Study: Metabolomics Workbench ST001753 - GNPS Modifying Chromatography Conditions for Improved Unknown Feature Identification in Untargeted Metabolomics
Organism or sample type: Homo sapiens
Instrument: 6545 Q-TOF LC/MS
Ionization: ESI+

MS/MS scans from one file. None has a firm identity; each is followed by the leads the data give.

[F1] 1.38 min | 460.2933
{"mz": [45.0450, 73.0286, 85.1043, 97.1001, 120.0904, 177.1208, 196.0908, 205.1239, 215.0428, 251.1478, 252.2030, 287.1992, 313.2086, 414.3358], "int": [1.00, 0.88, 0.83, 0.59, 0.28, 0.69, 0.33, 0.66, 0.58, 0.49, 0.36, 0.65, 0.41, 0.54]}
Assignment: Small ions: 97.1001 C7H13+, 73.0286 C3H5O2+. No formula scored well. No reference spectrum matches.

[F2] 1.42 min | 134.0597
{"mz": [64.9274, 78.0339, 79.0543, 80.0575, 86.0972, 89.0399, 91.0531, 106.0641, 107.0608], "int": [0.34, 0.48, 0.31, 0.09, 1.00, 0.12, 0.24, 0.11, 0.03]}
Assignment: Losses from the precursor: CO to 106.0641, HNCO to 91.0531. Small ions: 79.0543 C6H7+, 78.0339 C5H4N+. No formula scored well. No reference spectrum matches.

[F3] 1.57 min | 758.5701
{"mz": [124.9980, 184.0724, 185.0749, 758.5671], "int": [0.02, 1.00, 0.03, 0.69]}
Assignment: A weak lead: PC 34:2, C42H80NO8P, [M+H]+.
Peak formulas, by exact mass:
- m/z 758.5671 C42H81NO8P+ (precursor)
- m/z 184.0724 C5H15NO4P+

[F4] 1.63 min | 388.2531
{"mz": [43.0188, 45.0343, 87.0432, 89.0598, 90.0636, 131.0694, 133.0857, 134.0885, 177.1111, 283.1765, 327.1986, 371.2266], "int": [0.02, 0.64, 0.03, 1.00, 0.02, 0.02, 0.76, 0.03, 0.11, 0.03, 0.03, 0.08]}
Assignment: Likely Octaethylene glycol, OCCOCCOCCOCCOCCOCCOCCOCCO (C16H34O9, [M+NH4]+). Likely class: Organooxygen compounds.
Peak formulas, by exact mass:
- m/z 371.2266 C16H35O9+
- m/z 177.1111 C8H17O4+ from *CCOCCOCCOCCO
- m/z 133.0857 C6H13O3+ from *CCOCCOCCO
- m/z 89.0598 C4H9O2+ from *CCOCCO
- m/z 45.0343 C2H5O+
Chance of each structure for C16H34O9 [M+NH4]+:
- Octaethylene glycol, OCCOCCOCCOCCOCCOCCOCCOCCO 0.86
- something else 0.14

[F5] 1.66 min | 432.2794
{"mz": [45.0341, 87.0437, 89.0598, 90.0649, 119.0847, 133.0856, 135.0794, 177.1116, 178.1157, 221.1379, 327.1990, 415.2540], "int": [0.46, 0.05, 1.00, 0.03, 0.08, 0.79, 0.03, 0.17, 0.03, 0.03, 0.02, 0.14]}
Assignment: Likely Nonaethylene glycol, OCCOCCOCCOCCOCCOCCOCCOCCOCCO (C18H38O10, [M+NH4]+). Likely class: Organooxygen compounds.
Peak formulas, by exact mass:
- m/z 415.2540 C18H39O10+
- m/z 177.1116 C8H17O4+ from *CCOCCOCCOCCO
- m/z 133.0856 C6H13O3+ from *CCOCCOCCO
- m/z 119.0847 C9H11+
- m/z 89.0598 C4H9O2+ from *CCOCCO
- m/z 87.0437 C4H7O2+
- m/z 45.0341 C2H5O+
Chance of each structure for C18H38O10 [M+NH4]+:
- Nonaethylene glycol, OCCOCCOCCOCCOCCOCCOCCOCCOCCO 0.86
- something else 0.14

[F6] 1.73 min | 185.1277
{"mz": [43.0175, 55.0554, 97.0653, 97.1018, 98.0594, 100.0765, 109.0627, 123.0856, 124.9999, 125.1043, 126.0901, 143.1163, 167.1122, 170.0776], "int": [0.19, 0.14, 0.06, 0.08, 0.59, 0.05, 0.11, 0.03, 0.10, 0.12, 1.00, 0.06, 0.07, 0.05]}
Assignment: Likely N-[3-(2-oxopyrrolidin-1-yl)propyl]acetamide, CC(=O)NCCCN1CCCC1=O (C9H16N2O2, [M+H]+). Likely class: Pyrrolidines.
Peak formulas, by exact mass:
- m/z 126.0901 C7H12NO+ from *CCCN1CCCC1=O
- m/z 100.0765 C5H10NO+
- m/z 98.0594 C5H8NO+
- m/z 97.1018 C7H13+
- m/z 97.0653 C6H9O+
- m/z 43.0175 C2H3O+
Chance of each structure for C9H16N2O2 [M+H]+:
- N-[3-(2-oxopyrrolidin-1-yl)propyl]acetamide, CC(=O)NCCCN1CCCC1=O 0.74
- something else 0.26

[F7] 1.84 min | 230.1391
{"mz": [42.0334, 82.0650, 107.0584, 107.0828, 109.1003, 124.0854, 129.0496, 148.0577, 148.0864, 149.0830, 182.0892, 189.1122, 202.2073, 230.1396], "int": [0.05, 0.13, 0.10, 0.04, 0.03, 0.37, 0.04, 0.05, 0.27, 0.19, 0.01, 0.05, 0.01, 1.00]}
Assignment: Ion formula probably C12H16N5+. The call may need more than this one scan.
Peak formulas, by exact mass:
- m/z 230.1396 C12H16N5+ (precursor)
- m/z 189.1122 C10H13N4+
- m/z 149.0830 C7H9N4+
- m/z 148.0864 C8H10N3+
- m/z 109.1003 C8H13+
- m/z 82.0650 C5H8N+
- m/z 42.0334 C2H4N+

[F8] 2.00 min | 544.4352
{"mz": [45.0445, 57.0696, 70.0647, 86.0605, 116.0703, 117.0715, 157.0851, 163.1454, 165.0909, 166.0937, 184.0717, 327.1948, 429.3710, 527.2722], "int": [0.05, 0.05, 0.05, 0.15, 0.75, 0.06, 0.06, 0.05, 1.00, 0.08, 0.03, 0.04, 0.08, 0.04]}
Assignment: Likely formula C34H57NO4 ([M+H]+, ion C34H58NO4+). Likely class: Prenol lipids.
Peak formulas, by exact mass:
- m/z 429.3710 C29H49O2+
- m/z 165.0909 C10H13O2+
- m/z 157.0851 C8H13O3+
- m/z 116.0703 C5H10NO2+
- m/z 86.0605 C4H8NO+
- m/z 70.0647 C4H8N+
- m/z 57.0696 C4H9+

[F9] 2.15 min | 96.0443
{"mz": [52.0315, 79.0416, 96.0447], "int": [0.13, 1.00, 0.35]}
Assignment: Tentatively Pyridine-N-oxide, [O-][n+]1ccccc1 (C5H5NO, [M+H]+). Likely class: Pyridines and derivatives.
Peak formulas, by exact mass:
- m/z 96.0447 C5H6NO+ (precursor)
- m/z 79.0416 C5H5N+•
Chance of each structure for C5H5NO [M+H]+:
- Pyridine-N-oxide, [O-][n+]1ccccc1 0.69
- O=NC1=CCC=C1 (in silico) 0.04
- something else 0.27

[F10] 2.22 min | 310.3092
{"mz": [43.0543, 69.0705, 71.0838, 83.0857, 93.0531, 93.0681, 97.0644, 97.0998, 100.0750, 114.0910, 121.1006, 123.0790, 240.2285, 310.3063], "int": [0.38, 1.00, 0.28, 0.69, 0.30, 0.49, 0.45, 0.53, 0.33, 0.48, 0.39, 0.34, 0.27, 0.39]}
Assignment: Likely the lipid FA 20:1 amide (C20H39NO, [M+H]+).
Peak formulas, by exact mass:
- m/z 310.3063 C20H40NO+ (precursor)
- m/z 121.1006 C9H13+
- m/z 114.0910 C6H12NO+
- m/z 100.0750 C5H10NO+
- m/z 97.0644 C6H9O+
- m/z 83.0857 C6H11+
- m/z 69.0705 C5H9+
- m/z 43.0543 C3H7+

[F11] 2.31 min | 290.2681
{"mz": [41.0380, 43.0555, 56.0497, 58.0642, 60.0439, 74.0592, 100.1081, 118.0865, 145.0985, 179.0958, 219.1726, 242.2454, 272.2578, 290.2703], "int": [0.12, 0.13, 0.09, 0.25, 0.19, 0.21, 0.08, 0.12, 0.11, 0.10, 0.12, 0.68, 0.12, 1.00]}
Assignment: Ion formula probably C16H36NO3+. This scan alone may not settle the call.

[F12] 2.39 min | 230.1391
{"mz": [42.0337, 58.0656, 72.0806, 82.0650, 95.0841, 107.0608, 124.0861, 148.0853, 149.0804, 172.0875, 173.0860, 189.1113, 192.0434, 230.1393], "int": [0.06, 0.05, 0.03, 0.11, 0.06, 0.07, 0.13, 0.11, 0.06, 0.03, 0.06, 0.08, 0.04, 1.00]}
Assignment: Ion formula probably C12H16N5+. The call may need more than this one scan.
Peak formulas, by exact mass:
- m/z 230.1393 C12H16N5+ (precursor)
- m/z 172.0875 C10H10N3+
- m/z 124.0861 C6H10N3+
- m/z 107.0608 C6H7N2+
- m/z 82.0650 C5H8N+
- m/z 72.0806 C4H10N+
- m/z 58.0656 C3H8N+
- m/z 42.0337 C2H4N+

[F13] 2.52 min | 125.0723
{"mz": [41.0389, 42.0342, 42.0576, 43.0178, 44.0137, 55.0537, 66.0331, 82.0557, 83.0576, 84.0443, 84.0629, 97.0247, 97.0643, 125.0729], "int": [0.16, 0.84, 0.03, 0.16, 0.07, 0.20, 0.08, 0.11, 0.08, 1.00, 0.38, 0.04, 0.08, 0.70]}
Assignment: Small ions: 84.0443 C4H6NO+, 55.0537 C4H7+, 43.0178 C2H3O+, 42.0342 C2H4N+, 41.0389 C3H5+. No formula scored well. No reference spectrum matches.

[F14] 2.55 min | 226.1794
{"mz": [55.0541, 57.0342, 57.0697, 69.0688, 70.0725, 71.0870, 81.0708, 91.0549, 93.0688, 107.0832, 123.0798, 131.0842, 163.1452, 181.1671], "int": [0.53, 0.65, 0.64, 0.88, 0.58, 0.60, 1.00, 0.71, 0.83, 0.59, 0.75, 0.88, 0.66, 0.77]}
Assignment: Likely formula C13H23NO2 ([M+H]+, ion C13H24NO2+).
Peak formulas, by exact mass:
- m/z 123.0798 C8H11O+
- m/z 93.0688 C7H9+
- m/z 91.0549 C7H7+
- m/z 81.0708 C6H9+
- m/z 69.0688 C5H9+
- m/z 57.0697 C4H9+
- m/z 57.0342 C3H5O+
- m/z 55.0541 C4H7+

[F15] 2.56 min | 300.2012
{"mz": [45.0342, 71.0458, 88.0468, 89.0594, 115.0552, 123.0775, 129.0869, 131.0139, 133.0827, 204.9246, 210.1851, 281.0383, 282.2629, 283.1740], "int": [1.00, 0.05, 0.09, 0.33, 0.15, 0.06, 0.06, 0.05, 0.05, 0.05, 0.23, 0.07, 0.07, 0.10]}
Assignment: Ion formula probably C12H30NO7+. The call may need more than this one scan.
Peak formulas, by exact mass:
- m/z 283.1740 C12H27O7+
- m/z 89.0594 C4H9O2+
- m/z 45.0342 C2H5O+
Chance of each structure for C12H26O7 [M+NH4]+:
- Hexaethylene glycol, OCCOCCOCCOCCOCCOCCO 0.53
- something else 0.47

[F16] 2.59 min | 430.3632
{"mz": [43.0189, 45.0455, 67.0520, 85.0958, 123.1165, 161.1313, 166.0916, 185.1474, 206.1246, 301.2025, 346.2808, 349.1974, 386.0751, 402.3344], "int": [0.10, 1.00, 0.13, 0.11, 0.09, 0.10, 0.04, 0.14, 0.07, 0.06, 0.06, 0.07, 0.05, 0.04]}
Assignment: Small ions: 123.1165 C9H15+, 43.0189 C2H3O+. Ranked ion formulas (unconfirmed): C23H48N3O4+ 0.09. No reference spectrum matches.

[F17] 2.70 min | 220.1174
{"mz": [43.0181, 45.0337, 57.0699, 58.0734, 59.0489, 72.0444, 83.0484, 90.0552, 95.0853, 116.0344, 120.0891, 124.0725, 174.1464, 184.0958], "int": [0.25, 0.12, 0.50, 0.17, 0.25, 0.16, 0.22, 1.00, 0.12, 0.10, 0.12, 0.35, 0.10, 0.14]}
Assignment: Likely pantothenic acid, CC(C)(CO)C(O)C(=O)NCCC(=O)O (C9H17NO5, [M+H]+).
Peak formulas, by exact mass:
- m/z 184.0958 C9H14NO3+
- m/z 116.0344 C4H6NO3+ from *C(=O)NCCC(=O)O
- m/z 95.0853 C7H11+
- m/z 90.0552 C3H8NO2+
- m/z 83.0484 C5H7O+
- m/z 72.0444 C3H6NO+
- m/z 59.0489 C3H7O+
- m/z 57.0699 C4H9+
- m/z 45.0337 C2H5O+
- m/z 43.0181 C2H3O+
Chance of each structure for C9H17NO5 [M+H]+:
- pantothenic acid, CC(C)(CO)C(O)C(=O)NCCC(=O)O 0.78
- 3-[(3,5-dihydroxy-3-methylpentanoyl)amino]propanoic acid, CC(O)(CCO)CC(=O)NCCC(=O)O 0.05
- 3-[(2,4-dihydroxy-4-methylpentanoyl)amino]propanoic acid, CC(C)(O)CC(O)C(=O)NCCC(=O)O 0.04
- CC(C)(CO)C(O)C(=O)OCCC(N)=O 0.04
- something else 0.09

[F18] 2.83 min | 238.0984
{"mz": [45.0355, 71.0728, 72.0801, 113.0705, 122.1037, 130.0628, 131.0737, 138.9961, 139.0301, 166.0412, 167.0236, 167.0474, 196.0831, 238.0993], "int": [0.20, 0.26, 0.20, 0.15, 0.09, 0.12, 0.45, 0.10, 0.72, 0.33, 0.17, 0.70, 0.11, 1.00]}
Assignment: Composition C13H17ClNO+; not identified further. This scan alone may not settle the call.
Peak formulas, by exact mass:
- m/z 238.0993 C13H17ClNO+ (precursor)
- m/z 166.0412 C9H9ClN+
- m/z 139.0301 C8H8Cl+
- m/z 131.0737 C9H9N+•
- m/z 72.0801 C4H10N+
Chance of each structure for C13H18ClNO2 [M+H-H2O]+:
- hydroxybupropion, CC(NC(C)(C)CO)C(=O)c1cccc(Cl)c1 0.29
- Radafaxine, CC1NC(C)(C)COC1(O)c1cccc(Cl)c1 0.07
- something else 0.64

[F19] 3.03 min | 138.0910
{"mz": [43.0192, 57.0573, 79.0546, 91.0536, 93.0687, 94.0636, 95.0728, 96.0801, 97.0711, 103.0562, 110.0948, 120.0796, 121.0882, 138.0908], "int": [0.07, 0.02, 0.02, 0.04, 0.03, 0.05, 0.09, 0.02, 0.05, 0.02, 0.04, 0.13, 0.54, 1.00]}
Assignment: Likely formula C8H11NO ([M+H]+, ion C8H12NO+).
Peak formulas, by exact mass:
- m/z 138.0908 C8H12NO+ (precursor)
- m/z 121.0882 C8H11N+•
- m/z 120.0796 C8H10N+
- m/z 93.0687 C7H9+
- m/z 91.0536 C7H7+
Chance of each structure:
- 2,4,6-Trimethylpyridine 1-oxide, Cc1cc(C)[n+]([O-])c(C)c1 as [M+H]+ 0.25
- 1-hydroxy-2,4,5-trimethylpyridin-1-ium, Cc1cc(C)[n+](O)cc1C as [M]+ 0.13
- 1-hydroxy-2,3,6-trimethylpyridin-1-ium, Cc1ccc(C)[n+](O)c1C as [M]+ 0.09
- 1-hydroxy-2,3,4-trimethylpyridin-1-ium, Cc1cc[n+](O)c(C)c1C as [M]+ 0.07
- 2,3,5-trimethyl-1-oxidopyridin-1-ium, Cc1cc(C)c(C)[n+]([O-])c1 as [M+H]+ 0.04
- something else 0.42

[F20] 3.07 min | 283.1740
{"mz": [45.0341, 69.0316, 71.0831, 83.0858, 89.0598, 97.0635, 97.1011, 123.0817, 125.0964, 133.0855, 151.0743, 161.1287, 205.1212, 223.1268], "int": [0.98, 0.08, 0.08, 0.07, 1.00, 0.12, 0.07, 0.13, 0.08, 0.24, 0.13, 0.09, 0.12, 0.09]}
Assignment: Likely Hexaethylene glycol, OCCOCCOCCOCCOCCOCCO (C12H26O7, [M+H]+). Likely class: Organooxygen compounds.
Peak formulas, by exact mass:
- m/z 151.0743 C9H11O2+
- m/z 133.0855 C6H13O3+ from *CCOCCOCCO
- m/z 125.0964 C8H13O+
- m/z 97.1011 C7H13+
- m/z 97.0635 C6H9O+
- m/z 89.0598 C4H9O2+ from *CCOCCO
- m/z 83.0858 C6H11+
- m/z 45.0341 C2H5O+
Chance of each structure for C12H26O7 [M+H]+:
- Hexaethylene glycol, OCCOCCOCCOCCOCCOCCO 0.89
- something else 0.11

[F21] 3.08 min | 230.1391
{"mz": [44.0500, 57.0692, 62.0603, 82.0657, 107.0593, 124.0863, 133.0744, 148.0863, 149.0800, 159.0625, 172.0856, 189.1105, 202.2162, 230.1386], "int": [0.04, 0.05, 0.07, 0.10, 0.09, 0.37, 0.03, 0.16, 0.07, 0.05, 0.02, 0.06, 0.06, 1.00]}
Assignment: Ion formula probably C12H16N5+.
Peak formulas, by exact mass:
- m/z 230.1386 C12H16N5+ (precursor)
- m/z 172.0856 C10H10N3+
- m/z 148.0863 C8H10N3+
- m/z 124.0863 C6H10N3+
- m/z 107.0593 C6H7N2+
- m/z 82.0657 C5H8N+
- m/z 57.0692 C4H9+
- m/z 44.0500 C2H6N+

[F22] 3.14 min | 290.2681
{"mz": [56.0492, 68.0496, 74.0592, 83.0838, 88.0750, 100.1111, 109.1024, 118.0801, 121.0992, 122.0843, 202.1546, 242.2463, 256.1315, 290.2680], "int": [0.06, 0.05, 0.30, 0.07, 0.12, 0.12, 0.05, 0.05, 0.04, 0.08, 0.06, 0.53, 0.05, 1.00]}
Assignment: Tentatively N,N-bis(2-hydroxyethyl)dodecan-1-amine oxide, CCCCCCCCCCCC[N+]([O-])(CCO)CCO or a related isomer (C16H35NO3, [M+H]+). Likely class: Organonitrogen compounds.
Peak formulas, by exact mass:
- m/z 290.2680 C16H36NO3+ (precursor)
- m/z 242.2463 C15H32NO+
- m/z 100.1111 C6H14N+
- m/z 88.0750 C4H10NO+
- m/z 74.0592 C3H8NO+
- m/z 68.0496 C4H6N+
- m/z 56.0492 C3H6N+
Chance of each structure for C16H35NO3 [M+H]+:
- N,N-bis(2-hydroxyethyl)dodecan-1-amine oxide, CCCCCCCCCCCC[N+]([O-])(CCO)CCO 0.64
- something else 0.36

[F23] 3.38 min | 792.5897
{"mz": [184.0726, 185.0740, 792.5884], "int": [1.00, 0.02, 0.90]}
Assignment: Likely the lipid PC O-38:6 (C46H82NO7P, [M+H]+).
Peak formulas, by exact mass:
- m/z 792.5884 C46H83NO7P+ (precursor)
- m/z 184.0726 C5H15NO4P+

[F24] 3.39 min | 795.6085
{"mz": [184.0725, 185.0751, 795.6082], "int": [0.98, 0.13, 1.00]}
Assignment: Likely the lipid PC O-38:5 (C46H84NO7P, [M+H]+). The selected precursor is its M+1 isotope peak.

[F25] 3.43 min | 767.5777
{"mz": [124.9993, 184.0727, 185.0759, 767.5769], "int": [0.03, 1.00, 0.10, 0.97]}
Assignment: Composition C44H81NO7P+; not identified further. Likely class: Glycerophospholipids. The selected precursor is its M+1 isotope peak.

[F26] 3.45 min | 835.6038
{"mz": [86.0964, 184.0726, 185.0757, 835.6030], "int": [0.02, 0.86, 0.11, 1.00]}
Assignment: Likely the lipid PC 40:6 (C48H84NO8P, [M+H]+). The selected precursor is its M+1 isotope peak.

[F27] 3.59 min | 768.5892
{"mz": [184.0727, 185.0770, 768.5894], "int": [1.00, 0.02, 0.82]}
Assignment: Ion formula probably C44H83NO7P+.
Peak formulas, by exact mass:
- m/z 768.5894 C44H83NO7P+ (precursor)
- m/z 184.0727 C5H15NO4P+

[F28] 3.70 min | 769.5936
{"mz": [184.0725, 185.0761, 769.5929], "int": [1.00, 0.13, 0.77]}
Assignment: Likely the lipid PC O-36:4 (C44H82NO7P, [M+H]+). The selected precursor is its M+1 isotope peak.

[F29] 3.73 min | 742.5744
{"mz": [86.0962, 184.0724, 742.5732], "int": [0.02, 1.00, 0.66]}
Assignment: Likely formula C42H80NO7P ([M+H]+, ion C42H81NO7P+). Likely class: Glycerophospholipids.
Peak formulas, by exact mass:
- m/z 742.5732 C42H81NO7P+ (precursor)
- m/z 184.0724 C5H15NO4P+
